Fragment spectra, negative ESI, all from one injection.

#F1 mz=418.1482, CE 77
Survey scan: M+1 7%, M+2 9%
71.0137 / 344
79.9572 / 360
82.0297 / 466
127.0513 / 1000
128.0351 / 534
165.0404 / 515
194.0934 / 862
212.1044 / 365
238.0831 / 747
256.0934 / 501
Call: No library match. Formula candidates: C17H28N3O5S2- 0.18. Fragments with one fitting formula: 128.0351 C5H6NO3-, 127.0513 C5H7N2O2-, 82.0297 C4H4NO-, 71.0137 C3H3O2-. Observed at 13.3 min.

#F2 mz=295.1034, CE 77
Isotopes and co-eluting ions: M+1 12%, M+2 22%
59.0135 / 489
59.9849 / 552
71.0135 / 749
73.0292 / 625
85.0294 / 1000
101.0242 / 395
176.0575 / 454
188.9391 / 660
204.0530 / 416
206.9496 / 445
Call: Likely formula C11H20O9 ([M-H]-, ion C11H19O9-). Estimated probability 0.78. Observed at 13.3 min.
Fragment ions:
- 59.0135 C2H3O2-
- 71.0135 C3H3O2-
- 73.0292 C3H5O2-
- 85.0294 C4H5O2-
- 101.0242 C4H5O3-

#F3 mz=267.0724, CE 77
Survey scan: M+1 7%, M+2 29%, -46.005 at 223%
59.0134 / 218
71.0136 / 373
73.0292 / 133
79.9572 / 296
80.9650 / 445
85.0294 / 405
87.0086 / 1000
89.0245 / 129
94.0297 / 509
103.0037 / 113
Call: Tentative composition C9H15O9-. Estimated probability 0.87. Observed at 13.4 min.
Fragment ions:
- 59.0134 C2H3O2-
- 71.0136 C3H3O2-
- 73.0292 C3H5O2-
- 85.0294 C4H5O2-
- 87.0086 C3H3O3-
- 89.0245 C3H5O3-
- 103.0037 C3H3O4-

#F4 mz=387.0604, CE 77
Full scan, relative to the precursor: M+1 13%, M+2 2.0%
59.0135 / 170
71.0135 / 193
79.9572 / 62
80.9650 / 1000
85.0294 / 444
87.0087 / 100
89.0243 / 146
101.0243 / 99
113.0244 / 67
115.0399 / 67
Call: Likely formula C12H20O12S ([M-H]-, ion C12H19O12S-). Estimated probability 0.86. Observed at 13.4 min.
Fragment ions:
- 59.0135 C2H3O2-
- 71.0135 C3H3O2-
- 80.9650 HO3S-
- 85.0294 C4H5O2-
- 87.0087 C3H3O3-
- 89.0243 C3H5O3-
- 101.0243 C4H5O3-
- 113.0244 C5H5O3-
- 115.0399 C5H7O3-

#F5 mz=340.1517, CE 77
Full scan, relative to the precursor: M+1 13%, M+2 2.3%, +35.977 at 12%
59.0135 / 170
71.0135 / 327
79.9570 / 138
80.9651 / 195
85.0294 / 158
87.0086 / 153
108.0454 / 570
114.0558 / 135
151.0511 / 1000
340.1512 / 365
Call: Tentative composition C15H22N3O6-. Estimated probability 0.65. Observed at 13.4 min.
Fragment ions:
- 59.0135 C2H3O2-
- 71.0135 C3H3O2-
- 85.0294 C4H5O2-
- 87.0086 C3H3O3-
- 108.0454 C6H6NO-
- 114.0558 C5H8NO2-
- 151.0511 C7H7N2O2-
- 340.1512 precursor

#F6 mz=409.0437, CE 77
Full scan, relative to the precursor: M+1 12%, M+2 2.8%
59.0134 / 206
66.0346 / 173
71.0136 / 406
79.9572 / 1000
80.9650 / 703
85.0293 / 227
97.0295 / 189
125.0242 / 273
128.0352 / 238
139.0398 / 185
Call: Tentative composition C12H18NaO12S-. This ion alone may not settle the call. Estimated probability 0.72. Observed at 13.4 min.
Fragment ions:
- 59.0134 C2H3O2-
- 71.0136 C3H3O2-
- 80.9650 HO3S-
- 85.0293 C4H5O2-
- 97.0295 C5H5O2-
- 125.0242 C6H5O3-
- 139.0398 C7H7O3-

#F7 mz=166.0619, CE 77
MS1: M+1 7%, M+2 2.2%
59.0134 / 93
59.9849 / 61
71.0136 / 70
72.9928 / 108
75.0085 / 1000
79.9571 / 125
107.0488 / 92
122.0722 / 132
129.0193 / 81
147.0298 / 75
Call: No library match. Formula: undetermined. Precursor loses CO2 to 122.0722. Fragments with one fitting formula: 122.0722 C6H8N3-, 71.0136 C3H3O2-, 59.0134 C2H3O2-. Observed at 13.4 min.

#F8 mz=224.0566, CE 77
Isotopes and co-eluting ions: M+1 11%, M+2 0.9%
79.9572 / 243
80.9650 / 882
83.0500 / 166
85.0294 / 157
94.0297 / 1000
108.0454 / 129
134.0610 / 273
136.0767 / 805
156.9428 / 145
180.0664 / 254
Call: Likely formula C10H11NO5 ([M-H]-, ion C10H10NO5-). Estimated probability 0.79. Observed at 13.4 min.
Fragment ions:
- 83.0500 C5H7O-
- 85.0294 C4H5O2-
- 94.0297 C5H4NO-
- 108.0454 C6H6NO-
- 134.0610 C8H8NO- (C2H2O4 lost)
- 136.0767 C8H10NO- (C2O4 lost)
- 180.0664 C9H10NO3- (CO2 lost)

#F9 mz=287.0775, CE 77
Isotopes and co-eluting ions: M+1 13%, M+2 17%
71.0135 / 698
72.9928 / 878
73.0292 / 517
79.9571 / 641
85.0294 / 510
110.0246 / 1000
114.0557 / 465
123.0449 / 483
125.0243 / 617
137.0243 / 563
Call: Likely formula C12H16O8 ([M-H]-, ion C12H15O8-). Some main peaks are unassigned, so the spectrum may be mixed. Observed at 13.4 min.

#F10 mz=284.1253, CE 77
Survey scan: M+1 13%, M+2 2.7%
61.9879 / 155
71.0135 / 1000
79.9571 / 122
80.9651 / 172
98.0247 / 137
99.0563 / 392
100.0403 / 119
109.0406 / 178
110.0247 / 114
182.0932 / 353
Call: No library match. Formula candidates: C12H18N3O5- 0.73. Under C12H18N3O5-: fragments: 182.0932 C8H12N3O2-, 110.0247 C5H4NO2-, 109.0406 C5H5N2O-, 100.0403 C4H6NO2-, 99.0563 C4H7N2O-, 98.0247 C4H4NO2-, 71.0135 C3H3O2-. Observed at 13.4 min.

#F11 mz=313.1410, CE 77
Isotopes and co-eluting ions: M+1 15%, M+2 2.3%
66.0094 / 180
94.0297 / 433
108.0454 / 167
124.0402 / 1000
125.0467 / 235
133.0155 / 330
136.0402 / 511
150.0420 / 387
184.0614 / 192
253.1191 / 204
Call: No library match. Formula candidates: C14H21N2O6- 0.14. Precursor loses C2H4O2 to 253.1191. Fragments with one fitting formula: 124.0402 C6H6NO2-, 108.0454 C6H6NO-, 94.0297 C5H4NO-. Observed at 13.4 min.

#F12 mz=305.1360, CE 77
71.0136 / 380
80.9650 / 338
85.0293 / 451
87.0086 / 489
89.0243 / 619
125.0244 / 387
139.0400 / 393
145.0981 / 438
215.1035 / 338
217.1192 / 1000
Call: Likely formula C12H22N2O7 ([M-H]-, ion C12H21N2O7-). Estimated probability 0.77. The spectrum may be mixed. Observed at 13.4 min.
Fragment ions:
- 71.0136 C3H3O2-
- 85.0293 C4H5O2-
- 87.0086 C3H3O3-
- 89.0243 C3H5O3-
- 125.0244 C6H5O3-
- 139.0400 C7H7O3-
- 145.0981 C6H13N2O2-
- 215.1035 C9H15N2O4- (C3H6O3 lost)
- 217.1192 C9H17N2O4- (C3H4O3 lost)

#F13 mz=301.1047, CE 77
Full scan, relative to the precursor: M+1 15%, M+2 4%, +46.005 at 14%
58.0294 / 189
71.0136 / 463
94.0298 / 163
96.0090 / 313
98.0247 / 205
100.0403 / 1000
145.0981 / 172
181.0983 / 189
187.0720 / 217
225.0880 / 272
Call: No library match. Formula candidates: C12H17N2O7- 0.44. Precursor loses C8H13NO5 to 98.0247. Fragments with one fitting formula: 145.0981 C6H13N2O2-, 100.0403 C4H6NO2-, 98.0247 C4H4NO2-, 96.0090 C4H2NO2-, 94.0298 C5H4NO-, 71.0136 C3H3O2-, 58.0294 C2H4NO-. Observed at 13.4 min.

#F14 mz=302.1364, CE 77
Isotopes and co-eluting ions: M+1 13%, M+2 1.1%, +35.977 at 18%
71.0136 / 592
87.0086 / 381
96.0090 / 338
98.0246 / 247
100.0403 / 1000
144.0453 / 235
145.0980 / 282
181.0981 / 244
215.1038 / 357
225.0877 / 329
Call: Tentative composition C12H20N3O6-. Estimated probability 0.51. Observed at 13.4 min.
Fragment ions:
- 71.0136 C3H3O2-
- 87.0086 C3H3O3-
- 96.0090 C4H2NO2-
- 98.0246 C4H4NO2-
- 100.0403 C4H6NO2-
- 144.0453 C9H6NO-
- 145.0980 C6H13N2O2-
- 181.0981 C9H13N2O2-
- 215.1038 C9H15N2O4- (C3H5NO2 lost)
- 225.0877 C10H13N2O4- (C2H7NO2 lost)
Candidates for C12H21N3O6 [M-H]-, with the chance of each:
- Nicotianamine, NC(CCNC(CCN1CCC1C(=O)O)C(=O)O)C(=O)O, p=0.18
- none of these, p=0.82

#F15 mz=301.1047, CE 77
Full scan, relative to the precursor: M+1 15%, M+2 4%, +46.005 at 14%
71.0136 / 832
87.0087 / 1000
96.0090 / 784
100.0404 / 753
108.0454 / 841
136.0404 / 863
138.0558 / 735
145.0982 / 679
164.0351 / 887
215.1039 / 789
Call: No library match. Formula candidates: C12H17N2O7- 0.55. Top candidate: [M-H]- of C12H18N2O7. Under C12H17N2O7-: main product ions: 215.1039 C9H15N2O4-, 164.0351 C8H6NO3-, 145.0982 C6H13N2O2-, 138.0558 C7H8NO2-, 136.0404 C7H6NO2-, 108.0454 C6H6NO-, 100.0404 C4H6NO2-, 96.0090 C4H2NO2-, 87.0087 C3H3O3-, 71.0136 C3H3O2-. Precursor loses C3H2O3 to 215.1039. Observed at 13.4 min.

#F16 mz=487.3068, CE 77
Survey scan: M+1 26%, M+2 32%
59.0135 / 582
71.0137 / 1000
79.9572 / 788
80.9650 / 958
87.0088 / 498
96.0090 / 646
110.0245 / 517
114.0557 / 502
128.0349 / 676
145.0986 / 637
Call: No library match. Formula: undetermined. Fragments with one fitting formula: 145.0986 C6H13N2O2-, 128.0349 C5H6NO3-, 114.0557 C5H8NO2-, 110.0245 C5H4NO2-, 96.0090 C4H2NO2-, 87.0088 C3H3O3-, 71.0137 C3H3O2-, 59.0135 C2H3O2-. Observed at 13.4 min.

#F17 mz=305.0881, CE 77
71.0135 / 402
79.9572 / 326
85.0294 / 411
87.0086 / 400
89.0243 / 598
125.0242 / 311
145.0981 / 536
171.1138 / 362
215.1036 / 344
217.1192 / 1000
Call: The ion is C12H17O9-. This ion alone may not settle the call. Some main peaks are unassigned, so the spectrum may be mixed. The spectrum may be mixed. Observed at 13.5 min.

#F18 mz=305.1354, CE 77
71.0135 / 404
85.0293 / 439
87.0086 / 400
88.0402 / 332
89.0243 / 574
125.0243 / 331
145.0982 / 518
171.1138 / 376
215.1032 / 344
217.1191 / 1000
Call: Likely formula C12H22N2O7 ([M-H]-, ion C12H21N2O7-). Estimated probability 0.77. The spectrum may be mixed. Observed at 13.5 min.
Fragment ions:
- 71.0135 C3H3O2-
- 85.0293 C4H5O2-
- 87.0086 C3H3O3-
- 88.0402 C3H6NO2-
- 89.0243 C3H5O3-
- 125.0243 C6H5O3-
- 145.0982 C6H13N2O2-
- 171.1138 C8H15N2O2-
- 215.1032 C9H15N2O4- (C3H6O3 lost)
- 217.1191 C9H17N2O4- (C3H4O3 lost)

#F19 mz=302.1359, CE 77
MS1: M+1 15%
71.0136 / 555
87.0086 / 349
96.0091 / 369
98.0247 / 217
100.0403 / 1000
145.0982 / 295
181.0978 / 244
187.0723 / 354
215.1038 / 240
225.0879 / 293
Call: Tentative composition C12H20N3O6-. Estimated probability 0.51. Observed at 13.5 min.
Fragment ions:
- 71.0136 C3H3O2-
- 87.0086 C3H3O3-
- 96.0091 C4H2NO2-
- 98.0247 C4H4NO2-
- 100.0403 C4H6NO2-
- 145.0982 C6H13N2O2-
- 181.0978 C9H13N2O2-
- 187.0723 C7H11N2O4-
- 215.1038 C9H15N2O4- (C3H5NO2 lost)
- 225.0879 C10H13N2O4- (C2H7NO2 lost)
Candidates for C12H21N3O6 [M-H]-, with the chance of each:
- Nicotianamine, NC(CCNC(CCN1CCC1C(=O)O)C(=O)O)C(=O)O, p=0.18
- none of these, p=0.82

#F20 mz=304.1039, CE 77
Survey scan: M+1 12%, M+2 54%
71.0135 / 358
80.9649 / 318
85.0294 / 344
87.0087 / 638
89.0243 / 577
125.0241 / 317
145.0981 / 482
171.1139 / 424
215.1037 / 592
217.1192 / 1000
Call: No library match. Formula: undetermined. Fragments with one fitting formula: 145.0981 C6H13N2O2-, 125.0241 C6H5O3-, 89.0243 C3H5O3-, 87.0087 C3H3O3-, 85.0294 C4H5O2-, 71.0135 C3H3O2-. Observed at 13.5 min.

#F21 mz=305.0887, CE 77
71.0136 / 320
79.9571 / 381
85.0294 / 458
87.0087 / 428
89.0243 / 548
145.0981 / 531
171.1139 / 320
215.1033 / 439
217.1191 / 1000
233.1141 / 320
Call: Tentative composition C12H17O9-. This ion alone may not settle the call. Some main peaks are unassigned, so the spectrum may be mixed. The spectrum may be mixed. Observed at 13.5 min.

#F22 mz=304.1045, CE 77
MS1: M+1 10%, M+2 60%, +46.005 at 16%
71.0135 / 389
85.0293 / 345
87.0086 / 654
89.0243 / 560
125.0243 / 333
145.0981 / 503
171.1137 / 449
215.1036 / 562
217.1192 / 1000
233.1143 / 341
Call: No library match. Formula: undetermined. Fragments with one fitting formula: 145.0981 C6H13N2O2-, 125.0243 C6H5O3-, 89.0243 C3H5O3-, 87.0086 C3H3O3-, 85.0293 C4H5O2-, 71.0135 C3H3O2-. Observed at 13.5 min.

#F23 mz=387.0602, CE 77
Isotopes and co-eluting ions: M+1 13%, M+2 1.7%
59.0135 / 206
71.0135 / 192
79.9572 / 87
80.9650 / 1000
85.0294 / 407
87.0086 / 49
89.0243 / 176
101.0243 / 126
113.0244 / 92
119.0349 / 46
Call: Likely formula C12H20O12S ([M-H]-, ion C12H19O12S-). Estimated probability 0.88. Observed at 13.5 min.
Fragment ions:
- 59.0135 C2H3O2-
- 71.0135 C3H3O2-
- 80.9650 HO3S-
- 85.0294 C4H5O2-
- 87.0086 C3H3O3-
- 89.0243 C3H5O3-
- 101.0243 C4H5O3-
- 113.0244 C5H5O3-
- 119.0349 C4H7O4-

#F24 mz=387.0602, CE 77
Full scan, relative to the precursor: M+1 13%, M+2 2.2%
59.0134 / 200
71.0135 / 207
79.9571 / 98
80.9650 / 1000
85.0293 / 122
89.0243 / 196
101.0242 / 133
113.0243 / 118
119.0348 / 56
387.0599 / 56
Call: Likely formula C12H20O12S ([M-H]-, ion C12H19O12S-). Estimated probability 0.88. Observed at 13.5 min.
Fragment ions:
- 59.0134 C2H3O2-
- 71.0135 C3H3O2-
- 80.9650 HO3S-
- 85.0293 C4H5O2-
- 89.0243 C3H5O3-
- 101.0242 C4H5O3-
- 113.0243 C5H5O3-
- 119.0348 C4H7O4-
- 387.0599 precursor

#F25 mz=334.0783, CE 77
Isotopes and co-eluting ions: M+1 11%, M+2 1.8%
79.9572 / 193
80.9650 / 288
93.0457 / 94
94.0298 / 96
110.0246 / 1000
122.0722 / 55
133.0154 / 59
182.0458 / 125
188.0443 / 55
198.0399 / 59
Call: Tentative composition C11H13N5NaO6-. This ion alone may not settle the call. Estimated probability 0.68. Observed at 13.5 min.
Fragment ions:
- 93.0457 C5H5N2-
- 94.0298 C5H4NO-
- 110.0246 C5H4NO2-
- 122.0722 C6H8N3-
- 182.0458 C8H8NO4-
- 188.0443 C7H7N3NaO2-

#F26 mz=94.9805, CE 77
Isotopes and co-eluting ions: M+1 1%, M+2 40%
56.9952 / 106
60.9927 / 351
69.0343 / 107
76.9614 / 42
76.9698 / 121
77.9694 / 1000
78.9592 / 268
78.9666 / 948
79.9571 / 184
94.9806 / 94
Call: Likely inorganic or metal-containing ion. Estimated probability 0.80. Observed at 13.6 min.

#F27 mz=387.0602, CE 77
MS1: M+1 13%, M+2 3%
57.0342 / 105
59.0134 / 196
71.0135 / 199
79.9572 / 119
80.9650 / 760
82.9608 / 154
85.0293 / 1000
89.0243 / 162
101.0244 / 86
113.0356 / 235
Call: Likely formula C12H20O12S ([M-H]-, ion C12H19O12S-). Estimated probability 0.84. Observed at 13.6 min.
Fragment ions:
- 57.0342 C3H5O-
- 59.0134 C2H3O2-
- 71.0135 C3H3O2-
- 80.9650 HO3S-
- 85.0293 C4H5O2-
- 89.0243 C3H5O3-
- 101.0244 C4H5O3-

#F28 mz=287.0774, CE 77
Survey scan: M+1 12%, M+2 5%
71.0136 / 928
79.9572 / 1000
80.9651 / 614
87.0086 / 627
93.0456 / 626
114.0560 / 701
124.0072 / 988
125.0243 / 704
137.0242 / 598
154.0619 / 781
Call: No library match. Formula: undetermined. Precursor loses C6H10O5 to 125.0243. Fragments with one fitting formula: 154.0619 C6H8N3O2-, 125.0243 C6H5O3-, 114.0560 C5H8NO2-, 93.0456 C5H5N2-, 87.0086 C3H3O3-, 71.0136 C3H3O2-. Observed at 13.7 min.

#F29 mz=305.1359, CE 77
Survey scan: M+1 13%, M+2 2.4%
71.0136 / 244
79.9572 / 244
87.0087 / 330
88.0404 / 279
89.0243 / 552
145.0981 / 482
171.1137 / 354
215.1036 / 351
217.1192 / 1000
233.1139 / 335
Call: Likely formula C12H22N2O7 ([M-H]-, ion C12H21N2O7-). Estimated probability 0.78. Observed at 13.7 min.
Fragment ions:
- 71.0136 C3H3O2-
- 87.0087 C3H3O3-
- 88.0404 C3H6NO2-
- 89.0243 C3H5O3-
- 145.0981 C6H13N2O2-
- 171.1137 C8H15N2O2-
- 215.1036 C9H15N2O4- (C3H6O3 lost)
- 217.1192 C9H17N2O4- (C3H4O3 lost)
- 233.1139 C9H17N2O5- (C3H4O2 lost)

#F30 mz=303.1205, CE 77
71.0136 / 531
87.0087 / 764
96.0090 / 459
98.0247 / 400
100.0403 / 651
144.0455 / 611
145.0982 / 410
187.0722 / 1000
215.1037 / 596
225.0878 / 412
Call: Tentative composition C12H19N2O7-. Estimated probability 0.65. The spectrum may be mixed. Observed at 13.7 min.
Fragment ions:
- 71.0136 C3H3O2-
- 87.0087 C3H3O3-
- 96.0090 C4H2NO2-
- 98.0247 C4H4NO2-
- 100.0403 C4H6NO2-
- 144.0455 C9H6NO-
- 145.0982 C6H13N2O2-
- 187.0722 C7H11N2O4-
- 215.1037 C9H15N2O4- (C3H4O3 lost)
- 225.0878 C10H13N2O4- (C2H6O3 lost)

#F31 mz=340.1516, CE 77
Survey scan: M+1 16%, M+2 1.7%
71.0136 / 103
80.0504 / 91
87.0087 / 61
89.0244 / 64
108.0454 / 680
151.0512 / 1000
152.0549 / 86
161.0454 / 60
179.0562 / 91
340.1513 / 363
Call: Tentative composition C15H22N3O6-. Estimated probability 0.65. Observed at 13.7 min.
Fragment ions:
- 71.0136 C3H3O2-
- 80.0504 C5H6N-
- 87.0087 C3H3O3-
- 89.0244 C3H5O3-
- 108.0454 C6H6NO-
- 151.0512 C7H7N2O2-
- 161.0454 C6H9O5-
- 179.0562 C6H11O6-
- 340.1513 precursor

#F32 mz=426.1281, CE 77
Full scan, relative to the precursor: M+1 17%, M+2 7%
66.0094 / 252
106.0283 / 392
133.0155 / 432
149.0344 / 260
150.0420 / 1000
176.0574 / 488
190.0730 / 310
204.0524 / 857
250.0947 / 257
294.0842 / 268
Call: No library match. Formula: undetermined. Precursor loses C6H8O6 to 250.0947. Observed at 13.7 min.

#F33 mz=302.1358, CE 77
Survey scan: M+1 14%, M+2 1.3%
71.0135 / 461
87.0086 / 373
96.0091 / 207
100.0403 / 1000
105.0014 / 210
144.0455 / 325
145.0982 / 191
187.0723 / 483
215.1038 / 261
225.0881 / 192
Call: Tentative composition C12H20N3O6-. Estimated probability 0.51. Observed at 13.7 min.
Fragment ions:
- 71.0135 C3H3O2-
- 87.0086 C3H3O3-
- 96.0091 C4H2NO2-
- 100.0403 C4H6NO2-
- 144.0455 C9H6NO-
- 145.0982 C6H13N2O2-
- 187.0723 C7H11N2O4-
- 215.1038 C9H15N2O4- (C3H5NO2 lost)
- 225.0881 C10H13N2O4- (C2H7NO2 lost)
Candidates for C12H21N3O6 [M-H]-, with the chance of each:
- Nicotianamine, NC(CCNC(CCN1CCC1C(=O)O)C(=O)O)C(=O)O, p=0.18
- none of these, p=0.82

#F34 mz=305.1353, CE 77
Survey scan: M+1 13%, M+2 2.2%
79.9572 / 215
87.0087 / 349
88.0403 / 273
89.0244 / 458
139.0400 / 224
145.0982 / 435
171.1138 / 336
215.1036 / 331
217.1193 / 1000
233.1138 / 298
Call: Likely formula C12H22N2O7 ([M-H]-, ion C12H21N2O7-). Estimated probability 0.78. Observed at 13.7 min.
Fragment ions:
- 87.0087 C3H3O3-
- 88.0403 C3H6NO2-
- 89.0244 C3H5O3-
- 139.0400 C7H7O3-
- 145.0982 C6H13N2O2-
- 171.1138 C8H15N2O2-
- 215.1036 C9H15N2O4- (C3H6O3 lost)
- 217.1193 C9H17N2O4- (C3H4O3 lost)
- 233.1138 C9H17N2O5- (C3H4O2 lost)

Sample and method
Source given for the study: Mus musculus
Mass spectrometer: Thermo Q Exactive Orbitrap
Sample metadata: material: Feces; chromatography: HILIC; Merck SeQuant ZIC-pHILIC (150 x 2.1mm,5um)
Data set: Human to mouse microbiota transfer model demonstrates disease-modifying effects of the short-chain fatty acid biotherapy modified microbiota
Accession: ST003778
